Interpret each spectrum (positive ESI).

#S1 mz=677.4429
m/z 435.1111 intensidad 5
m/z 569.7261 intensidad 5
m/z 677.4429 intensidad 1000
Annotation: Ion formula C33H66NaO12+; adduct and structure open. This ion alone may not settle the call. RT = 17.2 min

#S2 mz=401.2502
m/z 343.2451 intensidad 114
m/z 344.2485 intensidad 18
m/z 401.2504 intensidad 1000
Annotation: Best ion formula, uncertain: C19H38NaO7+. RT = 17.7 min.
Peaks:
  401.2504 C19H38NaO7+ (precursor)
  343.2451 C17H36NaO5+ loss of C2H2O2

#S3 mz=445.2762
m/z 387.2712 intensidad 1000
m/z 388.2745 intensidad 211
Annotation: Best ion formula, uncertain: C21H42NaO8+. RT = 17.8 min.
Peaks:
  387.2712 C19H40NaO6+ loss of C2H2O2

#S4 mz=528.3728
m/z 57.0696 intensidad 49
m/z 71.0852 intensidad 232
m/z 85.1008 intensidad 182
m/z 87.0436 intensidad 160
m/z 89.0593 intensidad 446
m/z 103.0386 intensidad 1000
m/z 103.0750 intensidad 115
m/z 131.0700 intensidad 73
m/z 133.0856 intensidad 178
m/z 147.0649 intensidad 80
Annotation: Tentatively CCCCCCCCCOCCOCCOCCOCCOCCOCCOCCOCC(=O)O (C25H50O10, [M+NH4]+). Class: Carboxylic acids and derivatives. RT = 17.8 min.
Possible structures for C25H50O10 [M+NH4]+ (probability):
  69% CCCCCCCCCOCCOCCOCCOCCOCCOCCOCCOCC(=O)O
  31% not listed
Peaks:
  147.0649 C6H11O4+
  133.0856 C6H13O3+
  131.0700 C6H11O3+
  103.0750 C5H11O2+
  103.0386 C4H7O3+
  89.0593 C4H9O2+
  87.0436 C4H7O2+
  85.1008 C6H13+
  71.0852 C5H11+
  57.0696 C4H9+

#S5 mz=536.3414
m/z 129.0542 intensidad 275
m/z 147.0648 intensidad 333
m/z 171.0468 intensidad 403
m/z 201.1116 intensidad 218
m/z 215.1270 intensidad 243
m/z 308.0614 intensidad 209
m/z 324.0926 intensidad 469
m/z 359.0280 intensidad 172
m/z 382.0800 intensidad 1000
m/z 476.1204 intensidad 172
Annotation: Ion formula C26H50NO10+; adduct and structure open. Some main peaks are unassigned, so the spectrum may be mixed. RT = 16.3 min

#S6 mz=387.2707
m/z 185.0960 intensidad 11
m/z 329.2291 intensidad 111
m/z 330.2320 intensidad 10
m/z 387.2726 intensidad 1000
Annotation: Likely formula C19H40O6 ([M+Na]+, ion C19H40NaO6+). Class: Organooxygen compounds. This ion alone may not settle the call. RT = 16.4 min.
Peaks:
  387.2726 C19H40NaO6+ (precursor)
  329.2291 C16H34NaO5+ loss of C3H6O

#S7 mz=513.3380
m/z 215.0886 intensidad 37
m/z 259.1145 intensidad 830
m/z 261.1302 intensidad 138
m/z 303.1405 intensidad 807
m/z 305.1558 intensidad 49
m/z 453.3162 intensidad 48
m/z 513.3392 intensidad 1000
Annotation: Best ion formula, uncertain: C26H50NaO8+. This ion alone may not settle the call. RT = 16.8 min.
Peaks:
  513.3392 C26H50NaO8+ (precursor)
  453.3162 C24H46NaO6+ loss of C2H4O2
  305.1558 C12H26NaO7+
  303.1405 C12H24NaO7+
  261.1302 C10H22NaO6+
  259.1145 C10H20NaO6+
  215.0886 C8H16NaO5+

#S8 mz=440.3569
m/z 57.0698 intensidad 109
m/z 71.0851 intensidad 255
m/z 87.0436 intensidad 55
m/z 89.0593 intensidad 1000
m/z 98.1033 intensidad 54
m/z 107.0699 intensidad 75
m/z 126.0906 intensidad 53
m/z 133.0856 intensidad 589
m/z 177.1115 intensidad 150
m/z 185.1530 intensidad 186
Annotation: [M+NH4]+ of C22H46O7; a weak lead is CCCCCCCCCCOCCOCCOCCOCCOCCOCCO or something close to it. Class: Organooxygen compounds. RT = 16.2 min.
Possible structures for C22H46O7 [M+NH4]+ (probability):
  36% CCCCCCCCCCOCCOCCOCCOCCOCCOCCO
  6% CC(C)CCCCCCCOCCOCCOCCOCCOCCOCCO
  58% not listed
Peaks:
  185.1530 C11H21O2+
  177.1115 C8H17O4+
  133.0856 C6H13O3+
  107.0699 C4H11O3+
  89.0593 C4H9O2+
  87.0436 C4H7O2+
  71.0851 C5H11+
  57.0698 C4H9+

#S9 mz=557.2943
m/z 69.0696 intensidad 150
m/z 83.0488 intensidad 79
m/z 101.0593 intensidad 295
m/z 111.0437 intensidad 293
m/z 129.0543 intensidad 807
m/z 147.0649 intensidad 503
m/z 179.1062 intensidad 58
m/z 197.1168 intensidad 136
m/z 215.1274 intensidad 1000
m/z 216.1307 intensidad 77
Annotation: Best ion formula, uncertain: C28H45O11+. RT = 16.6 min.
Peaks:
  215.1274 C11H19O4+
  197.1168 C11H17O3+
  179.1062 C11H15O2+
  147.0649 C6H11O4+
  129.0543 C6H9O3+
  111.0437 C6H7O2+
  101.0593 C5H9O2+
  83.0488 C5H7O+
  69.0696 C5H9+

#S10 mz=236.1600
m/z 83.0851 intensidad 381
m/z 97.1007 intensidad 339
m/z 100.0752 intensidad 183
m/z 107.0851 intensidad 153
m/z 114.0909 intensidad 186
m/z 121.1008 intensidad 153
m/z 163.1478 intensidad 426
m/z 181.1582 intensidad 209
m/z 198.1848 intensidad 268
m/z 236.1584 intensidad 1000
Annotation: Fragments with one fitting formula: 163.1478 C12H19+, 114.0909 C6H12NO+, 100.0752 C5H10NO+, 97.1007 C7H13+, 83.0851 C6H11+. No confident formula. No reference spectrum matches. RT = 16.8 min

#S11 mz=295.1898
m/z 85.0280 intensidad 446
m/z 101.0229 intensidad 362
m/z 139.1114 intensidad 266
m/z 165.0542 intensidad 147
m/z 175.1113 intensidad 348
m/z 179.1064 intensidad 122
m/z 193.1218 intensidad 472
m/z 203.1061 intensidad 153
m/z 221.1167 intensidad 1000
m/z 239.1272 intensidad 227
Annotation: Likely formula C17H26O4 ([M+H]+, ion C17H27O4+). RT = 16.1 min.
Peaks:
  239.1272 C13H19O4+ loss of C4H8
  221.1167 C13H17O3+ loss of C4H10O
  193.1218 C12H17O2+
  179.1064 C11H15O2+
  175.1113 C12H15O+
  165.0542 C9H9O3+
  139.1114 C9H15O+
  101.0229 C4H5O3+
  85.0280 C4H5O2+

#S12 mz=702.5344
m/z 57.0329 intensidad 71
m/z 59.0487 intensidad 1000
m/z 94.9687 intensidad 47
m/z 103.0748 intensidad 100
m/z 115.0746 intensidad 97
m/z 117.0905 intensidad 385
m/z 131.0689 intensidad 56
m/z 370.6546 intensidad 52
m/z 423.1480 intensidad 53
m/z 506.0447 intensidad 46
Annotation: Best ion formula, uncertain: C35H76NO12+. Class: Organooxygen compounds. RT = 16.8 min.
Peaks:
  117.0905 C6H13O2+
  115.0746 C6H11O2+
  103.0748 C5H11O2+
  59.0487 C3H7O+
  57.0329 C3H5O+

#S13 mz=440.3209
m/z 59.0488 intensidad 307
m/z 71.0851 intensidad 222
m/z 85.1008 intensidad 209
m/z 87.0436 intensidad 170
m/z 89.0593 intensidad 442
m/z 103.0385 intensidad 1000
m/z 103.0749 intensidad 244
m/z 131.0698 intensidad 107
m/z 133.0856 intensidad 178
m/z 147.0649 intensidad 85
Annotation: Likely CCCCCCCCCOCCOCCOCCOCCOCCOCC(=O)O (C21H42O8, [M+NH4]+). Class: Carboxylic acids and derivatives. RT = 17.8 min.
Possible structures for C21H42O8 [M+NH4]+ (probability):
  75% CCCCCCCCCOCCOCCOCCOCCOCCOCC(=O)O
  25% not listed
Peaks:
  147.0649 C6H11O4+ from *CCOCCOCC(=O)O
  133.0856 C6H13O3+
  131.0698 C6H11O3+
  103.0749 C5H11O2+
  103.0385 C4H7O3+ from *CCOCC(=O)O
  89.0593 C4H9O2+
  87.0436 C4H7O2+
  85.1008 C6H13+ from *CCCCCC
  71.0851 C5H11+ from *CCCCC
  59.0488 C3H7O+

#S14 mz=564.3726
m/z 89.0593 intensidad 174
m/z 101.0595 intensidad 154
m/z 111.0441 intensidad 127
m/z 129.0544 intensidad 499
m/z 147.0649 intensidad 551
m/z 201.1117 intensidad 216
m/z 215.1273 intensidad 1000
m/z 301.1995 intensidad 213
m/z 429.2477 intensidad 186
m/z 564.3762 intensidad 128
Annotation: Likely formula C28H50O10 ([M+NH4]+, ion C28H54NO10+). RT = 15.9 min.
Peaks:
  564.3762 C28H54NO10+ (precursor)
  301.1995 C16H29O5+
  215.1273 C11H19O4+
  201.1117 C10H17O4+
  147.0649 C6H11O4+
  129.0544 C6H9O3+
  111.0441 C6H7O2+
  101.0595 C5H9O2+
  89.0593 C4H9O2+

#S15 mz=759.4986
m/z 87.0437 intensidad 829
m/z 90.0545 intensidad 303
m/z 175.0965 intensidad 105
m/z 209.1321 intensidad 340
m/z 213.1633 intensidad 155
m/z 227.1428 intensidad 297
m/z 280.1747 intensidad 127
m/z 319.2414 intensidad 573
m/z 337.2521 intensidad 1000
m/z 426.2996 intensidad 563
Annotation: Fragments with one fitting formula: 90.0545 C3H8NO2+, 87.0437 C4H7O2+. No confident formula. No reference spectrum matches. RT = 16.2 min

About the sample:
Instrument: Q Exactive
Sample metadata: run type: blank
Dataset: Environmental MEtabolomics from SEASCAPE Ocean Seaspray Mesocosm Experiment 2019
